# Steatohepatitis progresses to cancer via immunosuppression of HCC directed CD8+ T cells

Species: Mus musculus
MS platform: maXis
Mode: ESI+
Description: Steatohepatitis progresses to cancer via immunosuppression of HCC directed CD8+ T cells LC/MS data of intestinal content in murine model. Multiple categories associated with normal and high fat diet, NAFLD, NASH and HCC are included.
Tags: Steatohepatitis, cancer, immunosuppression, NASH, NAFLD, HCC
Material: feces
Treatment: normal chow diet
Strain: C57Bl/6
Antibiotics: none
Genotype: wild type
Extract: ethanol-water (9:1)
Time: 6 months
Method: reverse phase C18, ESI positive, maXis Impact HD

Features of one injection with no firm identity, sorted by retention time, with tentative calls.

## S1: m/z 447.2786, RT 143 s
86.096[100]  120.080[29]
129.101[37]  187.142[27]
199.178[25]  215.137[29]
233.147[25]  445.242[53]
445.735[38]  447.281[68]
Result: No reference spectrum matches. No confident formula. Small ions: 86.096 C5H12N+.

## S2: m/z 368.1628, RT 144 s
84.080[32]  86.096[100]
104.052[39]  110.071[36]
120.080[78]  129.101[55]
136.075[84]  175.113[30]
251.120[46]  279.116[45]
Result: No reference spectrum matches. Candidate ion formulas, none certain: C17H26N3O4S+, score 0.14. Small ions: 86.096 C5H12N+, 84.080 C5H10N+.

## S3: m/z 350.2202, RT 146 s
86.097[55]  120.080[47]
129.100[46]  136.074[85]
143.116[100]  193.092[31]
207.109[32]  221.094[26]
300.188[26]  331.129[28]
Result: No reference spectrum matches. No confident formula. Small ions: 86.097 C5H12N+.

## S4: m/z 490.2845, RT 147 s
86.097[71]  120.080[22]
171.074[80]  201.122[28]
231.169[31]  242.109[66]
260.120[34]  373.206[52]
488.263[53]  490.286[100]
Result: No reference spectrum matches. No confident formula. Small ions: 86.097 C5H12N+.

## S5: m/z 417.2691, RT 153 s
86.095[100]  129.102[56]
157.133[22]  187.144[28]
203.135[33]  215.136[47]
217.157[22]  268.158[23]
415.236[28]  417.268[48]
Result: Tentative composition C19H37N4O6+. This scan alone may not settle the call.
Peaks: 86.095 C5H12N+; 129.102 C6H13N2O+; 157.133 C8H17N2O+; 187.144 C9H19N2O2+; 203.135 C9H19N2O3+; 215.136 C10H19N2O3+; 217.157 C15H21O+; 417.268 C19H37N4O6+ precursor

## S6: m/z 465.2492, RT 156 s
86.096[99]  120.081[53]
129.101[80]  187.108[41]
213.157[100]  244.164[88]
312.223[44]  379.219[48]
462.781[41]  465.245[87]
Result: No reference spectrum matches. No confident formula. Small ions: 86.096 C5H12N+.

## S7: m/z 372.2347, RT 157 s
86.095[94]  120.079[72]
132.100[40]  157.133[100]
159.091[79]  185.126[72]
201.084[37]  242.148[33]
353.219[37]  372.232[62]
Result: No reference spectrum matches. No confident formula. Small ions: 86.095 C5H12N+.

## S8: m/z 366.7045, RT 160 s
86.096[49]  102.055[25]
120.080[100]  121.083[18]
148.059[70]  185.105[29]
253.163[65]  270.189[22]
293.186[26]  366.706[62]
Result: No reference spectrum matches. No confident formula. Small ions: 102.055 C4H8NO2+, 86.096 C5H12N+.

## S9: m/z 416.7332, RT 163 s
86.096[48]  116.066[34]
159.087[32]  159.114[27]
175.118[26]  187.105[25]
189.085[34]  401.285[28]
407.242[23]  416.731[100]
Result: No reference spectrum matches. No confident formula. Small ions: 86.096 C5H12N+.

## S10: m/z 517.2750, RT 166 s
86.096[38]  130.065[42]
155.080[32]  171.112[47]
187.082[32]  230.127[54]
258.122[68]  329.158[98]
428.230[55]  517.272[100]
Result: C25H37N6O6+; most likely C25H36N6O6 as [M+H]+. No structure assigned. This scan alone may not settle the call.
Peaks: 86.096 C5H12N+; 130.065 C9H8N+; 155.080 C7H11N2O2+; 171.112 C8H15N2O2+; 187.082 C6H11N4O3+; 230.127 C13H16N3O+; 258.122 C14H16N3O2+; 517.272 C25H37N6O6+ precursor

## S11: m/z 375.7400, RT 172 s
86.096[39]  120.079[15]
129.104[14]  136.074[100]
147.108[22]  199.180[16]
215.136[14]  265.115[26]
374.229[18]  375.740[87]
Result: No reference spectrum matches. No confident formula. Small ions: 86.096 C5H12N+.

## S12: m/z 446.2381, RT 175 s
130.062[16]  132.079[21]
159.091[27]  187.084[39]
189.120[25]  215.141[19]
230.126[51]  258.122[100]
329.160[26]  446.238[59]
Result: Tentative composition C22H32N5O5+.
Peaks: 132.079 C9H10N+; 159.091 C10H11N2+; 215.141 C15H19O+; 258.122 C14H16N3O2+; 329.160 C17H21N4O3+; 446.238 C22H32N5O5+ precursor

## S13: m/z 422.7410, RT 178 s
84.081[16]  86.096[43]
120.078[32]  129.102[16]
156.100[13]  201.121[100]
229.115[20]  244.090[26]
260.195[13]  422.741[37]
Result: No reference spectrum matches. No confident formula. Small ions: 86.096 C5H12N+, 84.081 C5H10N+.

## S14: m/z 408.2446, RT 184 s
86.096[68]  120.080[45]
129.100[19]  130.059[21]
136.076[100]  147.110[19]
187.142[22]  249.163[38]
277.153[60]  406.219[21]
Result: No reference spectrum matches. No confident formula. Small ions: 147.110 C6H15N2O2+, 86.096 C5H12N+.

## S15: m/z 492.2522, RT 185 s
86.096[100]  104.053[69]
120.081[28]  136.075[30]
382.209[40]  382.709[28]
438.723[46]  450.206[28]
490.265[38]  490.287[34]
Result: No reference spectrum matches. No confident formula. Neutral losses: C3H6 to 450.206. Small ions: 86.096 C5H12N+.

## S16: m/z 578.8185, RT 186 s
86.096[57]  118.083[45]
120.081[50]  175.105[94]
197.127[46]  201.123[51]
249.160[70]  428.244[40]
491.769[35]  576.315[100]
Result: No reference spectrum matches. No confident formula. Small ions: 118.083 C5H12NO2+, 86.096 C5H12N+.

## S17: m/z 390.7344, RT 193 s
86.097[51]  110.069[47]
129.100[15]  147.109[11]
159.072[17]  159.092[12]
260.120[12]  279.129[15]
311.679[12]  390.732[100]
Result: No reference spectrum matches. No confident formula. Small ions: 86.097 C5H12N+.

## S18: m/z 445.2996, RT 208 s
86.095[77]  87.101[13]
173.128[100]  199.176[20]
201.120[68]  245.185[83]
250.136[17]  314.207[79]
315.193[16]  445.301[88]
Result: Tentative composition C21H41N4O6+.
Peaks: 86.095 C5H12N+; 173.128 C8H17N2O2+; 201.120 C9H17N2O3+; 245.185 C12H25N2O3+; 250.136 C9H20N3O5+; 445.301 C21H41N4O6+ precursor

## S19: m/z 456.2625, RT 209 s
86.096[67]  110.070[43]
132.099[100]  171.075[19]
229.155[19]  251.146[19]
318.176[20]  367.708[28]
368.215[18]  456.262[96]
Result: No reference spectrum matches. No confident formula. Small ions: 86.096 C5H12N+.

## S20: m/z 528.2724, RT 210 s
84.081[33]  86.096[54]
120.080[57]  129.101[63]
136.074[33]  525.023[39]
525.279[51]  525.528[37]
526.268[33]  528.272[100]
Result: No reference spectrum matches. No confident formula. Small ions: 86.096 C5H12N+, 84.081 C5H10N+.

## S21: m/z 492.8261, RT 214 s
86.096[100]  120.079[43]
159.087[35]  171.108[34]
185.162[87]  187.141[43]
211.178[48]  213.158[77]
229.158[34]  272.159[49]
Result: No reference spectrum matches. No confident formula. Small ions: 86.096 C5H12N+.

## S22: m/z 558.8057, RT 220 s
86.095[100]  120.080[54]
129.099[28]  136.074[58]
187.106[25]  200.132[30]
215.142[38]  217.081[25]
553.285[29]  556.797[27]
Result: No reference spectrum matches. No confident formula. Small ions: 86.095 C5H12N+.

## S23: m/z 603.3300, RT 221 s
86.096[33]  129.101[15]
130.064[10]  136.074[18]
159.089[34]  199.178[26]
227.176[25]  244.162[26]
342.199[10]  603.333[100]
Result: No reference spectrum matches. No confident formula. Small ions: 86.096 C5H12N+.

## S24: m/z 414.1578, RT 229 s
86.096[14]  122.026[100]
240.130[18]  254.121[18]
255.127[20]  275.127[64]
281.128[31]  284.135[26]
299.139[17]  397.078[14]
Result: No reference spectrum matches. No confident formula. Small ions: 86.096 C5H12N+.

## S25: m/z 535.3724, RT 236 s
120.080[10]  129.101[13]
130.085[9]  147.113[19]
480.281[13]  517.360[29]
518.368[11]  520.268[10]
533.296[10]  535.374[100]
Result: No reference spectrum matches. Candidate ion formulas, none certain: C30H51N2O6+, score 0.29. Neutral losses: H2O to 517.360.

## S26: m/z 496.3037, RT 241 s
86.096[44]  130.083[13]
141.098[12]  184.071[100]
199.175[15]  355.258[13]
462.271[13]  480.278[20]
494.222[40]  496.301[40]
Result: A weak lead: PC 15:0, C23H46NO8P, [M+H]+. This scan alone may not settle the call.
Peaks: 86.096 C5H12N+; 130.083 C6H12NO2+; 184.071 C5H15NO4P+; 355.258 C17H40O5P+; 496.301 C23H47NO8P+ precursor

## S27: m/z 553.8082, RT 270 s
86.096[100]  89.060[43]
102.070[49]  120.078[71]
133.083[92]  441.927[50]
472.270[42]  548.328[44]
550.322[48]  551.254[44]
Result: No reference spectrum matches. No confident formula. Small ions: 89.060 C4H9O2+, 86.096 C5H12N+.

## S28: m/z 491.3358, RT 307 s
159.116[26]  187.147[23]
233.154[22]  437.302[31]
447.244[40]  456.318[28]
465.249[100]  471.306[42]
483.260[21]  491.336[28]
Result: Tentative composition C29H47O6+. This scan alone may not settle the call.

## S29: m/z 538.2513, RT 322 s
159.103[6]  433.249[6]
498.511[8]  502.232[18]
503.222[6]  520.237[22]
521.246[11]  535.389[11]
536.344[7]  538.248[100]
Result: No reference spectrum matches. No confident formula. Neutral losses: H2O to 520.237, 2 H2O to 502.232.

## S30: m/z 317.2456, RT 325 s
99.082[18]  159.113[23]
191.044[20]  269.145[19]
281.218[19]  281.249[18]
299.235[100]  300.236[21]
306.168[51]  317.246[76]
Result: The ion is C21H33O2+. Much of the strong signal is not assigned to this ion.

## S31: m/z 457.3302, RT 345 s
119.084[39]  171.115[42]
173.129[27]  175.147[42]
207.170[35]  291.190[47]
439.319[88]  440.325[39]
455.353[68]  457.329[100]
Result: Tentative composition C29H45O4+.
Peaks: 119.084 C9H11+; 171.115 C13H15+; 175.147 C13H19+; 291.190 C18H27O3+; 439.319 C29H43O3+ (loss of H2O); 457.329 C29H45O4+ precursor

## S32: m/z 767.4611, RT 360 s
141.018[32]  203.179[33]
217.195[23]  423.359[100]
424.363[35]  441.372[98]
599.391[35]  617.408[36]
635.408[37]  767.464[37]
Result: Tentatively Soyasaponin IV, CC1(C)CC(O)C2(C)CCC3(C)C(=CCC4C5(C)CCC(OC6OC(C(=O)O)C(O)C(O)C6OC6OCC(O)C(O)C6O)C(C)(CO)C5CCC43C)C2C1 or a related isomer (C41H66O13, [M+H]+).
Peaks: 141.018 C6H5O4+; 203.179 C15H23+; 217.195 C16H25+; 423.359 C30H47O+; 441.372 C30H49O2+; 617.408 C29H61O13+; 635.408 C36H59O9+
Candidates for C41H66O13 [M+H]+, with the chance of each: Soyasaponin IV, CC1(C)CC(O)C2(C)CCC3(C)C(=CCC4C5(C)CCC(OC6OC(C(=O)O)C(O)C(O)C6OC6OCC(O)C(O)C6O)C(C)(CO)C5CCC43C)C2C1 16%; not listed 84%

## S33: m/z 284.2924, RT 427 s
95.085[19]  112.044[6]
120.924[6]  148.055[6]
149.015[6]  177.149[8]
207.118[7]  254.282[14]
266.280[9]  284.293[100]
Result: Tentative composition C18H38NO+. Possibly formed in the source.

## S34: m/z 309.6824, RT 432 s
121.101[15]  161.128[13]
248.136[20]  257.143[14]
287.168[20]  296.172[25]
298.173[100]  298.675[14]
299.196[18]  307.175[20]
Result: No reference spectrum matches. No confident formula.
